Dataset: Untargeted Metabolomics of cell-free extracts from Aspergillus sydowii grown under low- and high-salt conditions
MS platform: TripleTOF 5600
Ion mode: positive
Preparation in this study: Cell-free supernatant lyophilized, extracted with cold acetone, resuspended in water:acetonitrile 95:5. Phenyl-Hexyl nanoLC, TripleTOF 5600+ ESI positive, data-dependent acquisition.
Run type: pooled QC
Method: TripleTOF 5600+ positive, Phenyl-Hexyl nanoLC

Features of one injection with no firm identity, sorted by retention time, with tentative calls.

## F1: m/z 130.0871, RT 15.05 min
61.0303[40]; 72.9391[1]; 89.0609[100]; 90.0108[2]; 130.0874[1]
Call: Best ion formula, uncertain: C6H12NO2+.
Fragment ions: m/z 89.0609 C4H9O2+; m/z 130.0874 precursor

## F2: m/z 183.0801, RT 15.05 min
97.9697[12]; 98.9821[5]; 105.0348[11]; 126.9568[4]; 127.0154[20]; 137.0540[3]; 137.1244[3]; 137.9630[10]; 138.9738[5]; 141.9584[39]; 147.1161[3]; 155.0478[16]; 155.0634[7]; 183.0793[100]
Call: Best ion formula, uncertain: C13H11O+. The call may need more than this one scan.

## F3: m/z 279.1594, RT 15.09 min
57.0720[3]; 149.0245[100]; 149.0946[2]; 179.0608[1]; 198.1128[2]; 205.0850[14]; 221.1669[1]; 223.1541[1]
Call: [M+H]+ of C16H22O4; probably Dibutyl phthalate, CCCCOC(=O)c1ccccc1C(=O)OCCCC or a near isomer. Class: Benzene and substituted derivatives.
Candidates for C16H22O4 [M+H]+, with the chance of each: Dibutyl phthalate, CCCCOC(=O)c1ccccc1C(=O)OCCCC: 0.21; something else: 0.79
Fragment ions: m/z 149.0245 C8H5O3+; m/z 205.0850 C12H13O3+

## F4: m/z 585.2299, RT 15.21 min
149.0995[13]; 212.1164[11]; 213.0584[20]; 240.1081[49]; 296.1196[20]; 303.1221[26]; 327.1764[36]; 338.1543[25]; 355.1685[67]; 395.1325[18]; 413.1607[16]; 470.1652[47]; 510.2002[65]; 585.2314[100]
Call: Neutral losses: C2H5NO2 to 510.2002.

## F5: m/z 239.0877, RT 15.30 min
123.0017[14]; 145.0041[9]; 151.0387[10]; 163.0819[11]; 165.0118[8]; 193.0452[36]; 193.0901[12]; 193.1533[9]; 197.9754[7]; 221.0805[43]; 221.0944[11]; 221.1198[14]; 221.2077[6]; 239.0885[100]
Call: Neutral losses: C2H6O to 193.0452.

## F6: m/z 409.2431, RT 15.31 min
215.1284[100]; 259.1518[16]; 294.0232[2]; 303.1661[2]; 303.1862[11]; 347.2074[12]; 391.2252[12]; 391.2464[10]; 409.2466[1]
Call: Best ion formula, uncertain: C19H37O9+. Another ion of the same compound would help confirm this.
Fragment ions: m/z 215.1284 C11H19O4+; m/z 347.2074 C17H31O7+; m/z 409.2466 precursor

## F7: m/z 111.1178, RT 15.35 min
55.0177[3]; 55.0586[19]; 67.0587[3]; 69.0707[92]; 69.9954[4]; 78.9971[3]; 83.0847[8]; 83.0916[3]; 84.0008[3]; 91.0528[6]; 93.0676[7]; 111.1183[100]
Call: Neutral losses: C3H6 to 69.0707. Fragments with one fitting formula: 83.0847 C6H11+, 69.0707 C5H9+.

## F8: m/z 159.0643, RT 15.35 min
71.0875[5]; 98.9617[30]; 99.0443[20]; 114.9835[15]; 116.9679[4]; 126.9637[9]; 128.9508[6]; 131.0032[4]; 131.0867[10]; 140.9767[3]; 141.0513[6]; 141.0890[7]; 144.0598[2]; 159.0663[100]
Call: Neutral losses: C2H4O2 to 99.0443.
